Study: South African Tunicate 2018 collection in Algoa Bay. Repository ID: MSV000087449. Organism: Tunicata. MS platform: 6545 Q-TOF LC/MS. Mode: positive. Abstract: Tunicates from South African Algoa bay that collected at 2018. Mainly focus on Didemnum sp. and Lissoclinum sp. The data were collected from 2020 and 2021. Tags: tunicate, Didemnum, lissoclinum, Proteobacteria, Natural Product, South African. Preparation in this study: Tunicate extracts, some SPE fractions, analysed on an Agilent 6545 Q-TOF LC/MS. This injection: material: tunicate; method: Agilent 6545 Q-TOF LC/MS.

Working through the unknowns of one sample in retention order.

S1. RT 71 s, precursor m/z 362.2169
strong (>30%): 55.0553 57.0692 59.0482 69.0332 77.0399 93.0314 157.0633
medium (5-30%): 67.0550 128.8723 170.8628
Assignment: Ion formula probably C17H32NO7+.

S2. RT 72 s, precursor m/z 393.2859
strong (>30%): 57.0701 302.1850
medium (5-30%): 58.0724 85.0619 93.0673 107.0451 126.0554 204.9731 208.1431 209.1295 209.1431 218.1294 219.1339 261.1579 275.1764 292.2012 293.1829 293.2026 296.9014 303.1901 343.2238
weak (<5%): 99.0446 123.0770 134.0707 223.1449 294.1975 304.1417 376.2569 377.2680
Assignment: Ion formula probably C21H37N4O3+. Another ion of the same compound would help confirm this. Confidence 0.70.
Peak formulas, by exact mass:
  57.0701 C4H9+
  107.0451 C2H7N2O3+
  126.0554 C6H8NO2+
  218.1294 C12H16N3O+
  223.1449 C12H19N2O2+
  275.1764 C16H23N2O2+
  292.2012 C16H26N3O2+
  293.2026 C20H25N2+
  294.1975 C19H24N3+ loss of C2H13NO3

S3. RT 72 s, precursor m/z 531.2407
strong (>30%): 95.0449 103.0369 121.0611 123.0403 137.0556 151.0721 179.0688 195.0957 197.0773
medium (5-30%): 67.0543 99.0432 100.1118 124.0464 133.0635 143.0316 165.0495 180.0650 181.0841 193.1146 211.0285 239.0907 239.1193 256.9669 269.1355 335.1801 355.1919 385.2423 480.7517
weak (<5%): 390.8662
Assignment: By mass alone: 100.1118 C6H14N+, 67.0543 C5H7+.

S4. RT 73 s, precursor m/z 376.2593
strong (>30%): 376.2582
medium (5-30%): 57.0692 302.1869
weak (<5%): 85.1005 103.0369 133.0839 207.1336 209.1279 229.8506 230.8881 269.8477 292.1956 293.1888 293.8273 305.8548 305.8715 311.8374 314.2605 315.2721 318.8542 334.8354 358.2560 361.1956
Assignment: Tentatively CC(C)(C)C(=O)Nc1cc(NC(=O)C(C)(C)C)cc(NC(=O)C(C)(C)C)c1 (C21H33N3O3, [M+H]+). This scan alone may not settle the call. Confidence 0.66.
Peak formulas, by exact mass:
  57.0692 C4H9+
  85.1005 C6H13+
  209.1279 C11H17N2O2+
  302.1869 C17H24N3O2+ loss of C4H10O
  376.2582 C21H34N3O3+ (precursor)
Structure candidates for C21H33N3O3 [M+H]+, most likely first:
  CC(C)(C)C(=O)Nc1cc(NC(=O)C(C)(C)C)cc(NC(=O)C(C)(C)C)c1: 66%
  none of these: 34%

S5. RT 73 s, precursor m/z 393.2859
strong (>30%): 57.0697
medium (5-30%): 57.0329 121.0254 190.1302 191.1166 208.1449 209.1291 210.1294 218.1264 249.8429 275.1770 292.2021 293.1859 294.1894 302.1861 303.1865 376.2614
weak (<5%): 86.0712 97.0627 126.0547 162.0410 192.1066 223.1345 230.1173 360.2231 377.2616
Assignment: Tentatively CC(C)(C)C(=O)Nc1cc(NC(=O)C(C)(C)C)cc(NC(=O)C(C)(C)C)c1 (C21H33N3O3, [M+NH4]+). Confidence 0.69.
Peak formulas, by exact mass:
  57.0329 C3H5O+
  57.0697 C4H9+
  126.0547 C6H8NO2+
  208.1449 C11H18N3O+
  209.1291 C11H17N2O2+
  292.2021 C16H26N3O2+
  293.1859 C16H25N2O3+
  302.1861 C19H26O3+•
  376.2614 C21H34N3O3+ loss of NH3
Structure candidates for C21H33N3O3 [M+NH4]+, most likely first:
  CC(C)(C)C(=O)Nc1cc(NC(=O)C(C)(C)C)cc(NC(=O)C(C)(C)C)c1: 69%
  CC(C)(C)C(=O)Nc1cccc(NC(=O)C(C)(C)C)c1NC(=O)C(C)(C)C: 4%
  none of these: 27%

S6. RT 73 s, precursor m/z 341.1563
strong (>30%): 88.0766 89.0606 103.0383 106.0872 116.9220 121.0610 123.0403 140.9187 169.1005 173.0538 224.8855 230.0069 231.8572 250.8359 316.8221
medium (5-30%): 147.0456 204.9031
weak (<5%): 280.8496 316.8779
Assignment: By mass alone: 169.1005 C13H13+, 103.0383 C4H7O3+.

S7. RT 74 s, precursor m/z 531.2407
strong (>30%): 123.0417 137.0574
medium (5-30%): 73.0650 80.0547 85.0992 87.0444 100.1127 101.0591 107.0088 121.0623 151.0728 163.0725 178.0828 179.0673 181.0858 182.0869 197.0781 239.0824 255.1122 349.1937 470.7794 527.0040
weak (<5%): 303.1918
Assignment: By mass alone: 100.1127 C6H14N+, 87.0444 C4H7O2+, 73.0650 C4H9O+.

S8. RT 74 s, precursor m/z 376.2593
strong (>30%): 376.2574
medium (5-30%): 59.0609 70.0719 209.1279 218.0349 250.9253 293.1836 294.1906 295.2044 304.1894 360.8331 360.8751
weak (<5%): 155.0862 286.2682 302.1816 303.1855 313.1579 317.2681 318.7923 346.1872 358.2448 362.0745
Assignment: Ion formula probably C21H34N3O3+. This scan alone may not settle the call.

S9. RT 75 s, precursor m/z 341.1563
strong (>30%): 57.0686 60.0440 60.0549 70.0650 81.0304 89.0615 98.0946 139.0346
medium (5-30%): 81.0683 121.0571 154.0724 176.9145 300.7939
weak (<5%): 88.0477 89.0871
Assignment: By mass alone: 70.0650 C4H8N+, 60.0440 C2H6NO+.

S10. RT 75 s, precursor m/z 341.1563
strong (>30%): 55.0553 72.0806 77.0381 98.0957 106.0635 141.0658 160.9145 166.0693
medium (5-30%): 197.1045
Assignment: By mass alone: 141.0658 C6H9N2O2+, 98.0957 C6H12N+, 77.0381 C6H5+, 72.0806 C4H10N+.

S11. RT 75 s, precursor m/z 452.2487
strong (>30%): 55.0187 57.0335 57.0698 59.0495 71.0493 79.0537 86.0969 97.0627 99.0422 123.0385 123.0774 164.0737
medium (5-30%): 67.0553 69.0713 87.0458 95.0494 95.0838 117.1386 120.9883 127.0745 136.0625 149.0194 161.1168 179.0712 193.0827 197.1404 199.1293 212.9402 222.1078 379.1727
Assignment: Ion formula probably C20H38NO10+.

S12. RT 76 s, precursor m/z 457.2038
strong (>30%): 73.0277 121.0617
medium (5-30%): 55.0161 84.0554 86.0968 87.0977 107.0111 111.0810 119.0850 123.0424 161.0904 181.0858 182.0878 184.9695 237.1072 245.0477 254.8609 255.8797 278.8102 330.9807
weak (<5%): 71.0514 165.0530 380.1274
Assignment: By mass alone: 119.0850 C9H11+, 111.0810 C7H11O+, 86.0968 C5H12N+, 84.0554 C3H6N3+, 73.0277 C3H5O2+.

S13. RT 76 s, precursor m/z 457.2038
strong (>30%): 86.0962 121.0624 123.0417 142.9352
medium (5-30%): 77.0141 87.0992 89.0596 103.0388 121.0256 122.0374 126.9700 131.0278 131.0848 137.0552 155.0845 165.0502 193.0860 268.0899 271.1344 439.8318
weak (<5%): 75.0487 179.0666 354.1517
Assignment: By mass alone: 155.0845 C12H11+, 131.0848 C10H11+, 103.0388 C4H7O3+, 89.0596 C4H9O2+, 86.0962 C5H12N+.

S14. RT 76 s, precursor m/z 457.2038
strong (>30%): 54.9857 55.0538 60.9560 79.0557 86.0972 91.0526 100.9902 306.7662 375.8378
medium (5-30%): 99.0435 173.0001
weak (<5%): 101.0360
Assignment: By mass alone: 86.0972 C5H12N+, 55.0538 C4H7+.

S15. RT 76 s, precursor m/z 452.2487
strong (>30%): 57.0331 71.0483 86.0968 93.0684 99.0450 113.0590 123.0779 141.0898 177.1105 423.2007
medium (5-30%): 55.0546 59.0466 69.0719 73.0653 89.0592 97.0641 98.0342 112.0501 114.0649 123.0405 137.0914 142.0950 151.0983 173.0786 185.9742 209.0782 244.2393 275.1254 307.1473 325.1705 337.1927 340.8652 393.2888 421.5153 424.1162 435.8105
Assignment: Ion formula probably C20H38NO10+.

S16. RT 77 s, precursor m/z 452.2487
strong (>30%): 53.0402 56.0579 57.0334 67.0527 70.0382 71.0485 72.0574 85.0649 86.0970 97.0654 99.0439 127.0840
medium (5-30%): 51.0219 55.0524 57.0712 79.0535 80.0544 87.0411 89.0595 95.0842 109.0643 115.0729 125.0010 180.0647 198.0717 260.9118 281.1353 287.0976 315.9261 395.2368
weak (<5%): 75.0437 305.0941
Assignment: Ion formula probably C20H38NO10+. Confidence 0.54.
Peak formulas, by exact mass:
  57.0334 C3H5O+
  71.0485 C4H7O+
  79.0535 C6H7+
  85.0649 C5H9O+
  86.0970 C5H12N+
  89.0595 C4H9O2+
  97.0654 C6H9O+
  99.0439 C5H7O2+
  109.0643 C7H9O+
  180.0647 C9H10NO3+
  287.0976 C9H19O10+
Structure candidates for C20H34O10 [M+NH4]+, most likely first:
  CC(OC(=O)CCCCCO)C(=O)OCCOC(=O)C(C)OC(=O)CCCCCO: 19%
  none of these: 81%
